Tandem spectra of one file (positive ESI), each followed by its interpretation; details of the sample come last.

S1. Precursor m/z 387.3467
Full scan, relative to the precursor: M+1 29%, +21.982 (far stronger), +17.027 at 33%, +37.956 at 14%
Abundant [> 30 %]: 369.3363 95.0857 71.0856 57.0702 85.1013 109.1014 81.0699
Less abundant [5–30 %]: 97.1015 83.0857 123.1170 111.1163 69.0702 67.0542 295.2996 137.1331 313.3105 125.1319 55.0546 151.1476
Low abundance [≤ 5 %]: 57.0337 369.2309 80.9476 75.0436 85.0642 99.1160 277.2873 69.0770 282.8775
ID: Precursor loses H2O to 369.3363. A weak lead: MG 20:0, C23H46O4, [M+H]+. Retention 17.1 min. CE 32.

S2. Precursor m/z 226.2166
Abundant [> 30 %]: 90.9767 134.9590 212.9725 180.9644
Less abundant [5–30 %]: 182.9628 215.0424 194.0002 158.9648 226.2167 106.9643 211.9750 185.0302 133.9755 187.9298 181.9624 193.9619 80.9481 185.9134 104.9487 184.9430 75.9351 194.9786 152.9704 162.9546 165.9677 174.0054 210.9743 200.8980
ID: The ion is C14H28NO+. A better scan would help confirm this. Some main peaks are unassigned, so the spectrum may be mixed. The spectrum may be mixed. Retention 17.1 min. CE 32.

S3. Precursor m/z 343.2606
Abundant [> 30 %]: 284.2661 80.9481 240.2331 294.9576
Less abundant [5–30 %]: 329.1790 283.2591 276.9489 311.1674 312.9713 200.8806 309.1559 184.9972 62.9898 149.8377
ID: Best ion formula, uncertain: C21H36NaO2+. Another ion of the same compound would help confirm this. Some main peaks are unassigned, so the spectrum may be mixed. The spectrum may be mixed. Retention 17.1 min. CE 32.

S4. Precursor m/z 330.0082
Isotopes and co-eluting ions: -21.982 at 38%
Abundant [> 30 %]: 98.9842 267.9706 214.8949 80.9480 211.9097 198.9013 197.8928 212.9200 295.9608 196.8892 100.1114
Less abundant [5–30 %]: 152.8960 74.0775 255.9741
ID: Likely inorganic or metal-containing ion. Retention 17.1 min. CE 32.

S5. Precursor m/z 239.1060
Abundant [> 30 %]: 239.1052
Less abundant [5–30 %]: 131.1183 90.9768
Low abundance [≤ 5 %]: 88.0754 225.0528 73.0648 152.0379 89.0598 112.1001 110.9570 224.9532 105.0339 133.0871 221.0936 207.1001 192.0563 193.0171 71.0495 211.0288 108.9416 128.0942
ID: Tentatively 4-(2-Hydroxyethyl)-1-piperazineethanesulfonic acid, O=S(=O)(O)CCN1CCN(CCO)CC1 (C8H18N2O4S, [M+H]+). The call may need more than this one scan. The spectrum may be mixed. Retention 17.1 min. CE 32.
Structure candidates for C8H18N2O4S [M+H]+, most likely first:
- 4-(2-Hydroxyethyl)-1-piperazineethanesulfonic acid, O=S(=O)(O)CCN1CCN(CCO)CC1, p=58%
- not listed, p=42%

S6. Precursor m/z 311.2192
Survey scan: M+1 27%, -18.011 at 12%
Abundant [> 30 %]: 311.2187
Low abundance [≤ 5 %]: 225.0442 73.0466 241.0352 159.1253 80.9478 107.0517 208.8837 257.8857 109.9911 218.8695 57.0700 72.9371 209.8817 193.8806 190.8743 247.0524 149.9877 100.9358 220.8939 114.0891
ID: Reads as magnesium adduct ion (MgC18H32ONa+). Retention 17.1 min. CE 32.

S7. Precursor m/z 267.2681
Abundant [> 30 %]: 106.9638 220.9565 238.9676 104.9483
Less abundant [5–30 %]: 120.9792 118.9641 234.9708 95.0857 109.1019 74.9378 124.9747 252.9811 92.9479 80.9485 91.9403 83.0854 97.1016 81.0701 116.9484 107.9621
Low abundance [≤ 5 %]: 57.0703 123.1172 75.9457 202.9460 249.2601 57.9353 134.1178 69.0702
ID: Main product ions: 109.1019 C8H13+, 97.1016 C7H13+, 95.0857 C7H11+, 83.0854 C6H11+. Best ion formula, uncertain: C18H35O+. Some main peaks are unassigned, so the spectrum may be mixed. The spectrum may be mixed. Retention 17.1 min. CE 32.

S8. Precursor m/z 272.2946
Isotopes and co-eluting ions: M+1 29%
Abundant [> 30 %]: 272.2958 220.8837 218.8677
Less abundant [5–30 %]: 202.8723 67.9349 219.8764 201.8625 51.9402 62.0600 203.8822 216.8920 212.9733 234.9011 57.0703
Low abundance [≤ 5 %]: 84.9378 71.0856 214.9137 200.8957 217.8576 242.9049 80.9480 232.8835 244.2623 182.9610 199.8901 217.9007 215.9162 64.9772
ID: Likely inorganic or metal-containing ion. A better scan would help confirm this. Retention 17.2 min. CE 32.

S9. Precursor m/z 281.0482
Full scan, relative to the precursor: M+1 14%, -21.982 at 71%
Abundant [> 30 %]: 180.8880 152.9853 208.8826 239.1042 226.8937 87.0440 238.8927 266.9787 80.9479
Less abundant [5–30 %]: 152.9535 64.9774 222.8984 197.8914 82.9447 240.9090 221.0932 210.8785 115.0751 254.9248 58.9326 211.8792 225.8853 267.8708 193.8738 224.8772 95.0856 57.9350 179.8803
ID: Likely inorganic or metal-containing ion. Retention 17.2 min. CE 32.

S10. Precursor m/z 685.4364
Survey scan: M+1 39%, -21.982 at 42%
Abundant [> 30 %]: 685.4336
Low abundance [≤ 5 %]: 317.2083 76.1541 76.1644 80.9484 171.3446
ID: The ion is C42H63NaO4P+. Another ion of the same compound would help confirm this. Retention 17.2 min. CE 32.

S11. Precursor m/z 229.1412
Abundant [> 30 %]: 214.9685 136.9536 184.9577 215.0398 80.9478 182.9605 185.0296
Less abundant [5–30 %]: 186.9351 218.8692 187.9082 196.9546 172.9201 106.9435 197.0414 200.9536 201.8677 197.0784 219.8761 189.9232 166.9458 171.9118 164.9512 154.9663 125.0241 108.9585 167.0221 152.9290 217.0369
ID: Likely inorganic or metal-containing ion. The spectrum may be mixed. Retention 17.2 min. CE 32.

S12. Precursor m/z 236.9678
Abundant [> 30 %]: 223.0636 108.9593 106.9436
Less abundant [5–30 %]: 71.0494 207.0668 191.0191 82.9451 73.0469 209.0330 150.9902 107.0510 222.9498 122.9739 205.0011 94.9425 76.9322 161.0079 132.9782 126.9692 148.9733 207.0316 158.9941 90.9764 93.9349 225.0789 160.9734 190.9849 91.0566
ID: Reads as iron adduct ion (FeC4H6N4O3Na+). The spectrum may be mixed. Retention 17.2 min. CE 32.

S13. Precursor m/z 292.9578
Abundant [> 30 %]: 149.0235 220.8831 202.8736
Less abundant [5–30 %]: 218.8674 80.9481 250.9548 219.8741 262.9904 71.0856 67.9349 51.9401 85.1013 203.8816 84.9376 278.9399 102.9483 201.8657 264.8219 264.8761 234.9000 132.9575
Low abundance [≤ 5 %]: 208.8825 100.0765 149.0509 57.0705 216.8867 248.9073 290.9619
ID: Likely inorganic or metal-containing ion. The spectrum may be mixed. Retention 17.2 min. CE 32.

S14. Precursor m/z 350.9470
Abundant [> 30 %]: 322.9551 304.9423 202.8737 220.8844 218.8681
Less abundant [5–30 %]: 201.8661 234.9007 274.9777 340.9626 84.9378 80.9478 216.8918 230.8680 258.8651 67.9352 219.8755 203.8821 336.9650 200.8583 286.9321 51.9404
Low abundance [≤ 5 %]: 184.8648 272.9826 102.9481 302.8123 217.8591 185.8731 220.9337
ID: Likely inorganic or metal-containing ion. The spectrum may be mixed. Retention 17.2 min. CE 32.

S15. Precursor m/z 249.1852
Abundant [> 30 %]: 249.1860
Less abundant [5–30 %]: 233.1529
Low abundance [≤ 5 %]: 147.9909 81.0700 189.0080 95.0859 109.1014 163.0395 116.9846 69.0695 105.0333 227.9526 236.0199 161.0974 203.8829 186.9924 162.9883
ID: Best ion formula, uncertain: C16H25O2+. A better scan would help confirm this. The spectrum may be mixed. Retention 17.2 min. CE 32.

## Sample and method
Source: Homo sapiens
Mass spectrometer: Thermo Q Exactive HF-X Orbitrap
Material: seminal plasma
Clinical group: normal semen quality
Birth outcome: Not-live birth
Sample: seminal quality: NSQ; chromatography: Reversed phase; Acquity UPLC HSS T3 C18 (100 x 2.1mm, 1.8um)
Title: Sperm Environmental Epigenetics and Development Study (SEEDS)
